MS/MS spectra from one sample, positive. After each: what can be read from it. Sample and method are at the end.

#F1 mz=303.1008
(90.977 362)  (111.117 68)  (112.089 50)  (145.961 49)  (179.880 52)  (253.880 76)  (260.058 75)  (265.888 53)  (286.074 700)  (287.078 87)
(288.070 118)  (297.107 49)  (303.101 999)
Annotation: Mass differences fit NH3 to 286.074. Fragments with one fitting formula: 111.117 C8H15+. Retention 1.9 min.

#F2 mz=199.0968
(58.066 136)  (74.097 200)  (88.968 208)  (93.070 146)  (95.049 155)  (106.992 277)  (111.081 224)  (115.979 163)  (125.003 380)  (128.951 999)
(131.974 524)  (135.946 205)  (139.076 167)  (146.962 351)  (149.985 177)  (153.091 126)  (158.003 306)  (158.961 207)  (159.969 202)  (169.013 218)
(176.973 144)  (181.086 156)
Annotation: The ion is C10H15O4+. This scan alone may not settle the call. Some main peaks are unassigned, so the spectrum may be mixed. Retention 2.0 min.

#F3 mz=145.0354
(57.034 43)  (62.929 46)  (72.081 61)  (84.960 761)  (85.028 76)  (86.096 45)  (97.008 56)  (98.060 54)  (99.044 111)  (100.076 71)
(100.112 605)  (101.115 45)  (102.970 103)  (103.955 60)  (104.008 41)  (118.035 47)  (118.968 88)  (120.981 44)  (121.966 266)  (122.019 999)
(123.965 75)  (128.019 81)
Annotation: Fragments with one fitting formula: 99.044 C5H7O2+, 85.028 C4H5O2+. Retention 2.0 min.

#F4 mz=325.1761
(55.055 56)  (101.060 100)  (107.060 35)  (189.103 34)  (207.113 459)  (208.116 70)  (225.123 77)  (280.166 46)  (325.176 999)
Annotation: Fragments with one fitting formula: 107.060 C6H7N2+, 101.060 C5H9O2+, 55.055 C4H7+. Ranked ion formulas (unconfirmed): C16H25N2O5+ 0.41. Retention 2.0 min.

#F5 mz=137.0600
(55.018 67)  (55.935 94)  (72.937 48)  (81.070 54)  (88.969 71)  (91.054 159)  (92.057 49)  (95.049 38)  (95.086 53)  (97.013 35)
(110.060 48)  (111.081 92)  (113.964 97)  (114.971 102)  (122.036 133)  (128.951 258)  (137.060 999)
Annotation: C8H9O2+; most likely C8H8O2 as [M+H]+. No structure assigned. Retention 2.0 min.

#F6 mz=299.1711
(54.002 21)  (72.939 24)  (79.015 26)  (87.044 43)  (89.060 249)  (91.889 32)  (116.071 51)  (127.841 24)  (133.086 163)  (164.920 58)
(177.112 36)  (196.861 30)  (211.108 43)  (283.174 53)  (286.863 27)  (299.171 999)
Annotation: Tentative composition C13H23N4O4+. This spectrum alone may not be enough to confirm it. (p = 0.66). Retention 2.0 min.
Annotated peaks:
- 87.044 C4H7O2+
- 89.060 C4H9O2+
- 116.071 C5H10NO2+ loss of C8H13N3O2
- 133.086 C6H13O3+ loss of C7H10N4O
- 177.112 C8H17O4+ loss of C5H6N4
- 211.108 C10H15N2O3+ loss of C3H8N2O
- 299.171 C13H23N4O4+ precursor
Chance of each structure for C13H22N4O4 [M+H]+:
- CCCC(=O)NC(CCCN=C1NC(=O)C(C)N1)C(=O)O (in silico): 0.11
- other: 0.89

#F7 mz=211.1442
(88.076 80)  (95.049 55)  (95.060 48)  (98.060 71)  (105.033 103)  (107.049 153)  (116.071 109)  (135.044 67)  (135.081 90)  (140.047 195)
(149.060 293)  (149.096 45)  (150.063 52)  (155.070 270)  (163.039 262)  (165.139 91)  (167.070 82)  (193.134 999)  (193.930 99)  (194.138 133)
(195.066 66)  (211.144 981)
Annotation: C11H19N2O2+; most likely C11H18N2O2 as [M+H]+. No structure assigned. (p = 0.74). Retention 2.0 min.
Annotated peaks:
- 88.076 C4H10NO+ loss of C7H9NO
- 95.049 C6H7O+ loss of C5H12N2O
- 95.060 C5H7N2+ loss of C6H12O2
- 98.060 C5H8NO+ loss of C6H11NO
- 105.033 C7H5O+ loss of C4H14N2O
- 107.049 C7H7O+ loss of C4H12N2O
- 116.071 C5H10NO2+ loss of C6H9N
- 135.081 C9H11O+ loss of C2H8N2O
- 149.096 C10H13O+ loss of CH6N2O
- 165.139 C10H17N2+ loss of CH2O2
- 193.134 C11H17N2O+ loss of H2O
- 211.144 C11H19N2O2+ precursor
Chance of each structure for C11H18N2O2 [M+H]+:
- 8-(1H-imidazol-5-yl)octanoic acid, O=C(O)CCCCCCCc1cnc[nH]1: 0.35
- other: 0.65

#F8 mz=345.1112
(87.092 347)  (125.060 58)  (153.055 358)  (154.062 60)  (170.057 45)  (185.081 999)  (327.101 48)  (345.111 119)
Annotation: Tentative composition C14H21N2O6S+. (p = 0.51). Retention 2.0 min.
Annotated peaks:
- 87.092 C4H11N2+
- 125.060 C7H9O2+
- 153.055 C8H9O3+ loss of C6H12N2O3S
- 185.081 C9H13O4+ loss of C5H8N2O2S
- 327.101 C14H19N2O5S+ loss of H2O
- 345.111 C14H21N2O6S+ precursor

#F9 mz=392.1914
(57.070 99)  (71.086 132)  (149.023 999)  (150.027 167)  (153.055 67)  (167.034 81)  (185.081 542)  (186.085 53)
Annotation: Tentative composition C17H30NO9+. (p = 0.60). Retention 2.1 min.
Annotated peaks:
- 57.070 C4H9+
- 71.086 C5H11+
- 149.023 C8H5O3+
- 153.055 C8H9O3+
- 167.034 C8H7O4+
- 185.081 C9H13O4+

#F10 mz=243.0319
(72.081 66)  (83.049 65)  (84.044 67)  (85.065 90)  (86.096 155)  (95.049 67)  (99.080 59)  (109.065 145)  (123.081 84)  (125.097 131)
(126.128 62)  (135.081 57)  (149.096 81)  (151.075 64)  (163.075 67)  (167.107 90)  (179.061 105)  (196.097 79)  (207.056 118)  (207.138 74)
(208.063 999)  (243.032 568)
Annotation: Tentative composition C13H8ClN2O+. (p = 0.59). Retention 2.1 min.
Annotated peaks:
- 179.061 C12H7N2+ loss of CHClO
- 207.056 C13H7N2O+ loss of HCl
- 208.063 C13H8N2O+•
- 243.032 C13H8ClN2O+ precursor

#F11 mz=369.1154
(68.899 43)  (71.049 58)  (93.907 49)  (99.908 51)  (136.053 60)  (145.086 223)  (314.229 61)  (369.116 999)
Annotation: Tentative composition C15H22NaO9+. This scan alone may not settle the call. (p = 0.73). Retention 2.1 min.
Annotated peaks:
- 71.049 C4H7O+
- 145.086 C7H13O3+
- 369.116 C15H22NaO9+ precursor

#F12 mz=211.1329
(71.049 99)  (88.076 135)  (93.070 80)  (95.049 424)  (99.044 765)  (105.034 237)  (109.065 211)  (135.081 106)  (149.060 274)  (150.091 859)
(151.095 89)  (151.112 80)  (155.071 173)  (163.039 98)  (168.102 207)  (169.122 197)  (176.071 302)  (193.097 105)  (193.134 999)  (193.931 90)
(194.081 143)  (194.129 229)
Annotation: C12H19O3+; most likely C12H18O3 as [M+H]+. No structure assigned. Retention 2.1 min.

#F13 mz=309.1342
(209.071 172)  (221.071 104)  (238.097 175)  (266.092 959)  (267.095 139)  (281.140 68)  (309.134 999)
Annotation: C17H17N4O2+; most likely C17H16N4O2 as [M+H]+. No structure assigned. (p = 0.89). Retention 2.1 min.
Annotated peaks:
- 209.071 C13H9N2O+ loss of C4H8N2O
- 221.071 C14H9N2O+ loss of C3H8N2O
- 238.097 C14H12N3O+ loss of C3H5NO
- 266.092 C15H12N3O2+ loss of C2H5N
- 281.140 C16H17N4O+ loss of CO
- 309.134 C17H17N4O2+ precursor

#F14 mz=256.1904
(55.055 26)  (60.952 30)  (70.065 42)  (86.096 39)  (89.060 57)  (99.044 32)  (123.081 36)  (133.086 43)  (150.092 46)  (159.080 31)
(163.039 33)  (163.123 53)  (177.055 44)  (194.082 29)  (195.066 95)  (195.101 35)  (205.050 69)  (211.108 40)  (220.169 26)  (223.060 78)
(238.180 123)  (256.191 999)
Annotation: The ion is C14H26NO3+. This scan alone may not settle the call. Retention 2.2 min.

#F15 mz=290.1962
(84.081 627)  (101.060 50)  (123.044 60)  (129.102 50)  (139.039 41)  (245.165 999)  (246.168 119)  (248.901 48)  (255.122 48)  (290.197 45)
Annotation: Tentative composition C14H28NO5+. This scan alone may not settle the call. Some main peaks are unassigned, so the spectrum may be mixed. Retention 2.2 min.

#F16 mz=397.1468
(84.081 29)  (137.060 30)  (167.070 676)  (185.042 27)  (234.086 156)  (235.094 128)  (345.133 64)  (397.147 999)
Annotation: Tentatively Dihydrosyringin, COc1cc(CCCO)cc(OC)c1OC1OC(CO)C(O)C(O)C1O or a related isomer (C17H26O9, [M+Na]+). (p = 0.50). Retention 2.2 min.
Annotated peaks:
- 137.060 C8H9O2+
- 167.070 C9H11O3+
- 185.042 C6H10NaO5+
- 234.086 C11H15NaO4+•
- 235.094 C11H16NaO4+ loss of C6H10O5
- 397.147 C17H26NaO9+ precursor
Chance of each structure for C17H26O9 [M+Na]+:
- Dihydrosyringin, COc1cc(CCCO)cc(OC)c1OC1OC(CO)C(O)C(O)C1O: 0.41
- other: 0.59

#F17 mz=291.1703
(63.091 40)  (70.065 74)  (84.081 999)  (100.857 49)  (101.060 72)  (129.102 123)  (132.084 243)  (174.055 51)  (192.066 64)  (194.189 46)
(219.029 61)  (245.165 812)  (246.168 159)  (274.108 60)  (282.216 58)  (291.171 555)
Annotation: C16H23N2O3+; most likely C16H22N2O3 as [M+H]+. No structure assigned. Class: Carboxylic acids and derivatives. (p = 0.84). Retention 2.2 min.
Annotated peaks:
- 70.065 C4H8N+
- 84.081 C5H10N+
- 101.060 C5H9O2+ loss of C11H14N2O
- 129.102 C6H13N2O+ loss of C10H10O2
- 174.055 C10H8NO2+ loss of C6H15NO
- 192.066 C10H10NO3+ loss of C6H13N
- 245.165 C15H21N2O+ loss of CH2O2
- 291.171 C16H23N2O3+ precursor
Chance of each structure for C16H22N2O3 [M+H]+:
- O=C(O)C(CCc1ccccc1)NC1CCCCNC1=O (in silico): 0.15
- other: 0.85

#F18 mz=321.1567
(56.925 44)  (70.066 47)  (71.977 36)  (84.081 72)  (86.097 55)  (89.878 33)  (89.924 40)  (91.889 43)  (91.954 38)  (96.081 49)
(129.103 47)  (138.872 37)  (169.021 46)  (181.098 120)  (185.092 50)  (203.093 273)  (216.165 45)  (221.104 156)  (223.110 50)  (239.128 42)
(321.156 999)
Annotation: Fragments with one fitting formula: 129.103 C6H13N2O+, 96.081 C6H10N+, 86.097 C5H12N+, 84.081 C5H10N+, 70.066 C4H8N+. Commonly read as 86.097 (leucine or isoleucine immonium), 84.081 (lysine or pipecolate immonium), 70.066 (proline immonium), though other structures fit. Retention 2.2 min.

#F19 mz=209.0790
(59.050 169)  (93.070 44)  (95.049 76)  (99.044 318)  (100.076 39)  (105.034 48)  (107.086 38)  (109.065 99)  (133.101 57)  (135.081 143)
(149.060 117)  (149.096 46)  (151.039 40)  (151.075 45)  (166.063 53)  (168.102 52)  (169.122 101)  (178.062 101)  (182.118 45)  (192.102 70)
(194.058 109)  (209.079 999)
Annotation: Tentative composition C9H14NaO4+. This spectrum alone may not be enough to confirm it. (p = 0.55). Retention 2.2 min.
Annotated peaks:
- 59.050 C3H7O+ loss of C6H7NaO3
- 93.070 C7H9+ loss of C2H5NaO4
- 95.049 C6H7O+ loss of C3H7NaO3
- 99.044 C5H7O2+ loss of C4H7NaO2
- 105.034 C7H5O+ loss of C2H9NaO3
- 107.086 C8H11+ loss of CH3NaO4
- 109.065 C7H9O+ loss of C2H5NaO3
- 135.081 C9H11O+ loss of H3NaO3
- 149.060 C9H9O2+ loss of H5NaO2
- 151.075 C9H11O2+ loss of H3NaO2
- 209.079 C9H14NaO4+ precursor

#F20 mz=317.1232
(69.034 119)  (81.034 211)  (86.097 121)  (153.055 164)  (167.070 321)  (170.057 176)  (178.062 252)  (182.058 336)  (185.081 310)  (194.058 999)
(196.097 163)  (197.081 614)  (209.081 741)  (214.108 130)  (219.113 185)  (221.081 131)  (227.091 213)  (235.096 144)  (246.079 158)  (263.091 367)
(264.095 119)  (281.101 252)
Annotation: Mass differences fit 2 H2O to 281.101, 3 H2O to 263.091, C5H8O4 to 185.081. Fragments with one fitting formula: 153.055 C8H9O3+, 86.097 C5H12N+, 81.034 C5H5O+, 69.034 C4H5O+. Retention 2.2 min.

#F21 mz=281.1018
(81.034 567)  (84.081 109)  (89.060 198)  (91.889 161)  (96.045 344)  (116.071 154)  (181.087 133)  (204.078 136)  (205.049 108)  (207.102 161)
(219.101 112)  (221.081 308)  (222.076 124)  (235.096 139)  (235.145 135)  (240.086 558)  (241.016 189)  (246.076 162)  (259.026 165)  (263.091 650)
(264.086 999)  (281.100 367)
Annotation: Mass differences fit H2O to 263.091, CH2O2 to 235.096, C2H4O2 to 221.081, C2H2O3 to 207.102. Fragments with one fitting formula: 116.071 C5H10NO2+, 96.045 C5H6NO+, 89.060 C4H9O2+, 84.081 C5H10N+, 81.034 C5H5O+. Commonly read as 89.060 (polyethylene glycol unit), though other structures fit. Retention 2.2 min.

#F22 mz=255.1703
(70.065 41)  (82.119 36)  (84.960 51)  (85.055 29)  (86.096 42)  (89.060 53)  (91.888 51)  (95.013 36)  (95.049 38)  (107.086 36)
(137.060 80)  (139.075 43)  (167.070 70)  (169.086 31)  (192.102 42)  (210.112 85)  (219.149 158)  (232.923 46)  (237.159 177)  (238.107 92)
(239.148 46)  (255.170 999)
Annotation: The ion is C13H23N2O3+. This scan alone may not settle the call. (p = 0.92). Retention 2.2 min.
Annotated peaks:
- 70.065 C4H8N+ loss of C9H15NO3
- 86.096 C5H12N+ loss of C8H11NO3
- 95.013 C5H3O2+ loss of C8H20N2O
- 95.049 C6H7O+ loss of C7H16N2O2
- 107.086 C8H11+ loss of C5H12N2O3
- 137.060 C8H9O2+ loss of C5H14N2O
- 139.075 C8H11O2+ loss of C5H12N2O
- 167.070 C9H11O3+ loss of C4H12N2
- 169.086 C9H13O3+ loss of C4H10N2
- 192.102 C11H14NO2+ loss of C2H9NO
- 210.112 C11H16NO3+ loss of C2H7N
- 219.149 C13H19N2O+ loss of 2 H2O
- 237.159 C13H21N2O2+ loss of H2O
- 255.170 C13H23N2O3+ precursor

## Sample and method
Organism: Homo sapiens
Acquired on: Q Exactive
Run details: method: positive mode, Q Exactive; clinical group: schizophrenia; material: stool
Study: Schizophrenia and aging study
Repository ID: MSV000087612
